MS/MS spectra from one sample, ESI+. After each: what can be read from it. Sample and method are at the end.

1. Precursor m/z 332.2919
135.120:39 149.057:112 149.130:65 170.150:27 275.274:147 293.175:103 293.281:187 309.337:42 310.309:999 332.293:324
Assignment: Fragment formulas: 293.281 C18H38NaO+, 275.274 C20H35+. Best ion formula, uncertain: C20H39NNaO+. Much of the strong signal is not assigned to this ion. RT 219 s.

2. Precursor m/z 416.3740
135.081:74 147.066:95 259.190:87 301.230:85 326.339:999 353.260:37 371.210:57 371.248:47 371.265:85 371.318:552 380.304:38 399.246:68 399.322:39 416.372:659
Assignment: Best ion formula, uncertain: C24H50NO4+. This scan alone may not settle the call. RT 255 s.

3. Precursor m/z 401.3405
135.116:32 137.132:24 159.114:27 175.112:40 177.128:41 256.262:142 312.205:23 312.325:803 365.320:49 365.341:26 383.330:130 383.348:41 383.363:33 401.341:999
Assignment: Main product ions: 383.330 C27H43O+, 365.320 C27H41+. Best ion formula, uncertain: C27H45O2+. RT 227 s.

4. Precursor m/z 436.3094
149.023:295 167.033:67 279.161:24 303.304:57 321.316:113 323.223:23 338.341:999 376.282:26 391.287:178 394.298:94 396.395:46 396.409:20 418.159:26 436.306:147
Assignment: Ranked ion formulas (unconfirmed): C22H46NO5S+ 0.59. Under C22H46NO5S+: main product ions: 394.298 C20H44NO4S+, 391.287 C21H43O4S+, 338.341 C22H44NO+. Neutral losses: CH3NO to 391.287. RT 274 s.

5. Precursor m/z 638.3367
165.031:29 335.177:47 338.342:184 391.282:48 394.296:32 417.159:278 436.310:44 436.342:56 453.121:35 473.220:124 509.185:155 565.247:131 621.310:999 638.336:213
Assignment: Best ion formula, uncertain: C33H54NO7P2+. This ion alone may not settle the call. Confidence 0.66. RT 274 s.

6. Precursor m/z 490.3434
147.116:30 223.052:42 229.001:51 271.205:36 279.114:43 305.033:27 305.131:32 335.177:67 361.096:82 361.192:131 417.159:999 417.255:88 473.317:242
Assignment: Best ion formula, uncertain: C29H49NO3P+. This scan alone may not settle the call. Much of the strong signal is not assigned to this ion. RT 281 s.

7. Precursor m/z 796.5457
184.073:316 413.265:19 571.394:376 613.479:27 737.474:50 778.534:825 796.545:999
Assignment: Fragment formulas: 778.534 C44H77NO8P+, 571.394 C28H60O9P+. Ion C44H79NO9P+, likely [M+H]+ of C44H78NO9P; structure open. Confidence 0.74. RT 254 s.

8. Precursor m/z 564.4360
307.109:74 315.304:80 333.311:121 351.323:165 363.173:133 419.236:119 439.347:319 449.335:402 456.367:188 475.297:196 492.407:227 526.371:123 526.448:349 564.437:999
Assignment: Best ion formula, uncertain: C30H63NO6P+. This scan alone may not settle the call. RT 243 s.

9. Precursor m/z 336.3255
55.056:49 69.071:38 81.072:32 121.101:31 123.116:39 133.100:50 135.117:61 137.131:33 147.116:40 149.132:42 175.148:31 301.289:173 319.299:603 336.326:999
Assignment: Fragment formulas: 319.299 C22H39O+, 301.289 C22H37+, 135.117 C10H15+. Best ion formula, uncertain: C22H42NO+. Confidence 0.73. RT 235 s.

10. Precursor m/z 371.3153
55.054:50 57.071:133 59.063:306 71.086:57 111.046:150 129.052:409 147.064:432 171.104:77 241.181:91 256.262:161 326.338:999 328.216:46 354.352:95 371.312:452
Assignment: Ion formula C22H43O4+; adduct and structure open. This scan alone may not settle the call. Much of the strong signal is not assigned to this ion. RT 255 s.

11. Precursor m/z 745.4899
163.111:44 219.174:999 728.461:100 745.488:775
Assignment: Assigned ions: 728.461 C44H62N3O6+, 219.174 C15H23O+. Tentatively CC(C)(C)c1cc(Cn2c(=O)n(Cc3cc(C(C)(C)C)c(O)c(C(C)(C)C)c3)c(=O)n(Cc3cc(C(C)(C)C)c(O)c(C(C)(C)C)c3)c2=O)ccc1O (C44H61N3O6, [M+NH4]+). Class: Benzene and substituted derivatives. Confidence 0.67. RT 256 s.
Chance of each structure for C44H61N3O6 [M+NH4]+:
  CC(C)(C)c1cc(Cn2c(=O)n(Cc3cc(C(C)(C)C)c(O)c(C(C)(C)C)c3)c(=O)n(Cc3cc(C(C)(C)C)c(O)c(C(C)(C)C)c3)c2=O)ccc1O 0.67
  something else 0.33

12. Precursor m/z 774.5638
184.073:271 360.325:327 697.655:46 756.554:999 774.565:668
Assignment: Tentatively the lipid PC 34:2;O (C42H80NO9P, [M+H]+). This scan alone may not settle the call. Confidence 0.69. RT 272 s.

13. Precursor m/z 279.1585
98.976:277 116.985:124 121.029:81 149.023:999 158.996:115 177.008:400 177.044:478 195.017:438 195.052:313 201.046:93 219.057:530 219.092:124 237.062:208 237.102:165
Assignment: Peaks explained: 149.023 C8H5O3+, 121.029 C7H5O2+. Ion C16H23O4+, likely [M+H]+ of C16H22O4; structure open. Much of the strong signal is not assigned to this ion. RT 244 s.

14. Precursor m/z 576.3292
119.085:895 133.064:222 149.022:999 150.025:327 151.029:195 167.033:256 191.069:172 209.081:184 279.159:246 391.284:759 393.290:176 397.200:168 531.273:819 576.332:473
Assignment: Neutral losses: C2H7N to 531.273. By mass alone: 119.085 C9H11+. RT 215 s.

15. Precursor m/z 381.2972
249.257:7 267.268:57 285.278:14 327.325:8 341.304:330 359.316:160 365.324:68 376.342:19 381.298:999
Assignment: Tentatively the lipid MG 18:0 (C21H42O4, [M+Na]+). This ion alone may not settle the call. Confidence 0.66. RT 224 s.

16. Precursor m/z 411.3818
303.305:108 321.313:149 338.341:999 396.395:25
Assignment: Best ion formula, uncertain: C26H51O3+. This scan alone may not settle the call. Much of the strong signal is not assigned to this ion. RT 273 s.

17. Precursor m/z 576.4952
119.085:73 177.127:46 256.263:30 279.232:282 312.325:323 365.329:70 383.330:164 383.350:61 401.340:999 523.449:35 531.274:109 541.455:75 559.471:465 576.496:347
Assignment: Ion formula C36H66NO4+; adduct and structure open. This scan alone may not settle the call. Confidence 0.91. RT 228 s.

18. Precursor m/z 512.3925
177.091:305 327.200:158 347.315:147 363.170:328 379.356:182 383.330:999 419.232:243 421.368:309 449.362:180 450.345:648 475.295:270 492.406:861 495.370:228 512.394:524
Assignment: Best ion formula, uncertain: C29H54NO6+. This scan alone may not settle the call. RT 233 s.

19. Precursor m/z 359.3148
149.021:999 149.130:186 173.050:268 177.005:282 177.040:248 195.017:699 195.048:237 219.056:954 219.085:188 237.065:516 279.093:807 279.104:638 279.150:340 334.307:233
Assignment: Best ion formula, uncertain: C21H43O4+. This scan alone may not settle the call. Much of the strong signal is not assigned to this ion. RT 213 s.

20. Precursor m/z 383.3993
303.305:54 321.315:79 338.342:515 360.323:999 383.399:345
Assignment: Ion formula C24H51N2O+; adduct and structure open. This scan alone may not settle the call. RT 271 s.

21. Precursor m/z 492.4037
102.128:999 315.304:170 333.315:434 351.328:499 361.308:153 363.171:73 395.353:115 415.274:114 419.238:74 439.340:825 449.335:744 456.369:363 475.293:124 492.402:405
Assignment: Best ion formula, uncertain: C30H54NO4+. This scan alone may not settle the call. RT 243 s.

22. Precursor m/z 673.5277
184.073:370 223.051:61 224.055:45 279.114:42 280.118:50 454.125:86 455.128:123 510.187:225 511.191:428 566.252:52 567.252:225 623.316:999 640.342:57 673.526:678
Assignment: Best ion formula, uncertain: C37H74N2O6P+. Much of the strong signal is not assigned to this ion. RT 284 s.

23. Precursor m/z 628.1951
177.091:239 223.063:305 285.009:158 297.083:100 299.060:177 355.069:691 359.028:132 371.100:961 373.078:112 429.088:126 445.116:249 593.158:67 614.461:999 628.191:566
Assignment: Likely siloxane background ion. Confidence 0.95. RT 238 s.

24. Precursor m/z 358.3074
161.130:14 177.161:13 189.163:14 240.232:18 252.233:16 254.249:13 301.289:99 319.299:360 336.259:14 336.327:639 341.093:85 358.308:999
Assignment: Best ion formula, uncertain: C22H41NNaO+. This ion alone may not settle the call. RT 235 s.

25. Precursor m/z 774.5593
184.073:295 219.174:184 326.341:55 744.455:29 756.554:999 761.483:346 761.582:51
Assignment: Peaks explained: 756.554 C42H79NO8P+, 219.174 C15H23O+, 184.073 C5H15NO4P+. Tentatively the lipid PC 34:2;O (C42H80NO9P, [M+H]+). Confidence 0.60. RT 250 s.

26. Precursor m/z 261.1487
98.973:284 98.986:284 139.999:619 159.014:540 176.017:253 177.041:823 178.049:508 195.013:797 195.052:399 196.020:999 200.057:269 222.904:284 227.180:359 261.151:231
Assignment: Ion formula C16H21O3+; adduct and structure open. This ion alone may not settle the call. Much of the strong signal is not assigned to this ion. RT 216 s.

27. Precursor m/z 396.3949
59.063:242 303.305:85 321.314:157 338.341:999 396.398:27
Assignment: Best ion formula, uncertain: C24H50N3O+. This ion alone may not settle the call. Confidence 0.63. RT 273 s.

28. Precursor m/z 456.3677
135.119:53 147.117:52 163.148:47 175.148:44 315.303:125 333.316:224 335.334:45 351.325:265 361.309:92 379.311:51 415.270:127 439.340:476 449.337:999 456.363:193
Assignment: Ion formula C26H50NO5+; adduct and structure open. This scan alone may not settle the call. RT 242 s.

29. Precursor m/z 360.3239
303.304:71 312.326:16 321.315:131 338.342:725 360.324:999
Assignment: Best ion formula, uncertain: C22H43NNaO+. RT 270 s.

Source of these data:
Sample origin: Homo sapiens
Material: plasma
Study: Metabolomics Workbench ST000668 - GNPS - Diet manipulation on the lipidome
